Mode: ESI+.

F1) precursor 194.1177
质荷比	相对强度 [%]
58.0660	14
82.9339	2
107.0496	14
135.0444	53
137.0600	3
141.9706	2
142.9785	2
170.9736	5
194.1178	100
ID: Low-mass fragments fit 137.0600 C8H9O2+, 107.0496 C7H7O+. RT 3.1 min.

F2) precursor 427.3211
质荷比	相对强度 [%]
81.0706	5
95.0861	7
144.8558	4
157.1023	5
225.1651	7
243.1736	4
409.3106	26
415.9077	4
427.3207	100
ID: Low-mass fragments fit 95.0861 C7H11+. RT 3.1 min.

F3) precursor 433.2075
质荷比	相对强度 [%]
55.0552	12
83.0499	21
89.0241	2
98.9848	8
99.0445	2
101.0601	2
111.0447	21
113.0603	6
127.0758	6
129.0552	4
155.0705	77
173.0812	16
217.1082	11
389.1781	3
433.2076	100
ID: Low-mass fragments fit 173.0812 C8H13O4+, 155.0705 C8H11O3+, 129.0552 C6H9O3+, 127.0758 C7H11O2+, 113.0603 C6H9O2+, 111.0447 C6H7O2+. RT 3.1 min.

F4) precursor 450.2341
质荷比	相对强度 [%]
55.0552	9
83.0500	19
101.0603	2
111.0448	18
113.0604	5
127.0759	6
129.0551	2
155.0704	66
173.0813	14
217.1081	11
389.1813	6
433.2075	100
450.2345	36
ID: Low-mass fragments fit 173.0813 C8H13O4+, 155.0704 C8H11O3+, 127.0759 C7H11O2+, 113.0604 C6H9O2+, 111.0448 C6H7O2+. RT 3.1 min.

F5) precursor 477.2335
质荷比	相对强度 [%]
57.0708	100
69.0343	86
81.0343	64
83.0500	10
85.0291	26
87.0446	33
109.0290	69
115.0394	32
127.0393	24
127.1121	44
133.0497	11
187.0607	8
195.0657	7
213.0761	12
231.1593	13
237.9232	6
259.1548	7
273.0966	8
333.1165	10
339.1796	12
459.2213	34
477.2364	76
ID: Low-mass fragments fit 133.0497 C5H9O4+, 127.1121 C8H15O+, 127.0393 C6H7O3+, 115.0394 C5H7O3+, 109.0290 C6H5O2+, 87.0446 C4H7O2+. RT 3.2 min.

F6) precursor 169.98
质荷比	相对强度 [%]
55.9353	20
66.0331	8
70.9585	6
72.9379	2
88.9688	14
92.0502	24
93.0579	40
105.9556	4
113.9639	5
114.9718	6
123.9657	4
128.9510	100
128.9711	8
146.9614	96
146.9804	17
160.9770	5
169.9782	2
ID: Reads as inorganic or metal-containing ion. RT 3.2 min.

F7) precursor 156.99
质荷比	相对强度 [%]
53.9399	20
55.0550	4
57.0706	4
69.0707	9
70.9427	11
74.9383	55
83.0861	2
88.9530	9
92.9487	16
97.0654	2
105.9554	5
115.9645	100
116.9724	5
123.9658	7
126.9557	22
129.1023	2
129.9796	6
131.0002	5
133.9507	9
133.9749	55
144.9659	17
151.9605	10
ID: Reads as inorganic or metal-containing ion. RT 3.3 min.

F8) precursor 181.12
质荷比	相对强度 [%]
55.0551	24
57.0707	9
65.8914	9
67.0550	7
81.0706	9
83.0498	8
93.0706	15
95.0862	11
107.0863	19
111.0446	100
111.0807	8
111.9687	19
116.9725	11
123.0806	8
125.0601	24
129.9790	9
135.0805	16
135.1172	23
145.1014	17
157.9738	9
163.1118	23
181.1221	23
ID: Low-mass fragments fit 135.0805 C9H11O+, 123.0806 C8H11O+, 111.0807 C7H11O+. RT 3.3 min.

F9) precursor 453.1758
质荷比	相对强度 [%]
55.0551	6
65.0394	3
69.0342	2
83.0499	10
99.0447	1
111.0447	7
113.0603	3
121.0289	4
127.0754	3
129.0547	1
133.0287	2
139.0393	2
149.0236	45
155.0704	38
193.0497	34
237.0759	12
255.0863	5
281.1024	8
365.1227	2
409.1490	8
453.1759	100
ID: Low-mass fragments fit 155.0704 C8H11O3+, 127.0754 C7H11O2+, 113.0603 C6H9O2+, 111.0447 C6H7O2+. RT 3.4 min.

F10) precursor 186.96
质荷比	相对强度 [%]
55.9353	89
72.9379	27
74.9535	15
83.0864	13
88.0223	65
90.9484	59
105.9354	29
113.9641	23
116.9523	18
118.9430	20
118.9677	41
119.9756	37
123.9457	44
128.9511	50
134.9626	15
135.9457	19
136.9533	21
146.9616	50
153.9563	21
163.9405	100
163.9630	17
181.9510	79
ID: Reads as inorganic or metal-containing ion. RT 3.4 min.

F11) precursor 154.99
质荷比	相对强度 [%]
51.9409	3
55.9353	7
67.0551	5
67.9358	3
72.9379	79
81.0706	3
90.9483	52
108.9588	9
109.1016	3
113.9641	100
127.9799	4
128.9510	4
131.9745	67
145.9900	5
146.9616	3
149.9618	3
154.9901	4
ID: Reads as inorganic or metal-containing ion. RT 3.4 min.

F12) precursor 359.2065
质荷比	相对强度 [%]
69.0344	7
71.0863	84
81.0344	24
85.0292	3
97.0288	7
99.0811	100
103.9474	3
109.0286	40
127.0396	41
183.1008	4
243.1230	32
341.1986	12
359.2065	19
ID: Low-mass fragments fit 127.0396 C6H7O3+, 109.0286 C6H5O2+, 99.0811 C6H11O+, 97.0288 C5H5O2+. RT 3.4 min.

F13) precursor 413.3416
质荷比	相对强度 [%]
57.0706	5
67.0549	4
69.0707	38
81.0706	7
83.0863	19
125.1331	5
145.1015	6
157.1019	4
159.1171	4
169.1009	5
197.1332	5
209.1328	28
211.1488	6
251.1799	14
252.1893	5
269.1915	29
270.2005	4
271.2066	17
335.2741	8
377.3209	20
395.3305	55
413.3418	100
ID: Low-mass fragments fit 159.1171 C12H15+, 157.1019 C12H13+, 145.1015 C11H13+, 125.1331 C9H17+. RT 3.5 min.

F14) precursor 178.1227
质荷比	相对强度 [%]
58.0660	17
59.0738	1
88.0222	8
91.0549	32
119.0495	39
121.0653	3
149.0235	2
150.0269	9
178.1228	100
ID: Low-mass fragments fit 121.0653 C8H9O+, 91.0549 C7H7+. RT 3.5 min.

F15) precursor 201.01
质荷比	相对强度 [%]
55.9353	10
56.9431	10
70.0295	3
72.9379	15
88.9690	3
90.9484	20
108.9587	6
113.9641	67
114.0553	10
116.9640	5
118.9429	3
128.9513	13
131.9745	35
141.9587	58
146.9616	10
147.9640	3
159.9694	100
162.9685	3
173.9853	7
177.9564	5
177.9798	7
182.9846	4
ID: Reads as inorganic or metal-containing ion. RT 3.5 min.

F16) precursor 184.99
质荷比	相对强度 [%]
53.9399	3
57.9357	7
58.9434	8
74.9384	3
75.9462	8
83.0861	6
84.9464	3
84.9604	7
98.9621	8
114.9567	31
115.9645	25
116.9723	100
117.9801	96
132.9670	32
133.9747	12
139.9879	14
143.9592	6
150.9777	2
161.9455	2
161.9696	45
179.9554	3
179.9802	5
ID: Reads as inorganic or metal-containing ion. RT 3.6 min.

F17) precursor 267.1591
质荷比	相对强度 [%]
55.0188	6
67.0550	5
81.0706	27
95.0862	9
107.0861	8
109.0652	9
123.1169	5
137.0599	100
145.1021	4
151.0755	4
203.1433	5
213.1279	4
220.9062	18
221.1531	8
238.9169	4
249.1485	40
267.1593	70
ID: Low-mass fragments fit 137.0599 C8H9O2+, 123.1169 C9H15+, 109.0652 C7H9O+, 107.0861 C8H11+. RT 3.7 min.

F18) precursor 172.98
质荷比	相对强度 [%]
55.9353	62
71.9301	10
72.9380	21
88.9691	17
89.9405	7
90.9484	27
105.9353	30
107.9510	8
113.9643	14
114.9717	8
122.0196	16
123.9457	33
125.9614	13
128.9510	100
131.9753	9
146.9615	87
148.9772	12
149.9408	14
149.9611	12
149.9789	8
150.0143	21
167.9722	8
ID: Reads as inorganic or metal-containing ion. RT 3.7 min.

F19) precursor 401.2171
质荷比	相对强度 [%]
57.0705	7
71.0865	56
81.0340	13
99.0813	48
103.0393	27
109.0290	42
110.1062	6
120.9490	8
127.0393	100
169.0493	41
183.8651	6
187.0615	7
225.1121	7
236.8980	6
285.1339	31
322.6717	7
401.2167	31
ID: Low-mass fragments fit 127.0393 C6H7O3+, 109.0290 C6H5O2+, 103.0393 C4H7O3+, 81.0340 C5H5O+. RT 3.7 min.

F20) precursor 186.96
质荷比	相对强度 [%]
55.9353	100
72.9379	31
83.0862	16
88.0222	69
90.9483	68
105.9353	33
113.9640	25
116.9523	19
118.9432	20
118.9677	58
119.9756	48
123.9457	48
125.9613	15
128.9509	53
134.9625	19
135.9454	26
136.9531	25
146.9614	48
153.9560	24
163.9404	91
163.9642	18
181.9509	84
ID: Reads as inorganic or metal-containing ion. RT 3.8 min.

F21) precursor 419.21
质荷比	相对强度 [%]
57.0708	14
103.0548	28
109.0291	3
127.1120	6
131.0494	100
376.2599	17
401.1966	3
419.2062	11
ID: Low-mass fragments fit 127.1120 C8H15O+, 103.0548 C8H7+. RT 3.8 min.

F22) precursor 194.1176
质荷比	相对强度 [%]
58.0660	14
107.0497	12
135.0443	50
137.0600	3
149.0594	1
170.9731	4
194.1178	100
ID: Low-mass fragments fit 137.0600 C8H9O2+, 107.0497 C7H7O+. RT 3.8 min.

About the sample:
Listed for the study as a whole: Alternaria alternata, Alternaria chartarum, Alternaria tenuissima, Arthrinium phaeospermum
Acquired on: Q Exactive Plus
Preparation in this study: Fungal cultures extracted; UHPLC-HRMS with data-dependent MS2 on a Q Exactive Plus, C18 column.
Method: UHPLC-HRMS ddMS2 C18 Q Exactive Plus
Title: environmental fungi dataset 01
Keywords: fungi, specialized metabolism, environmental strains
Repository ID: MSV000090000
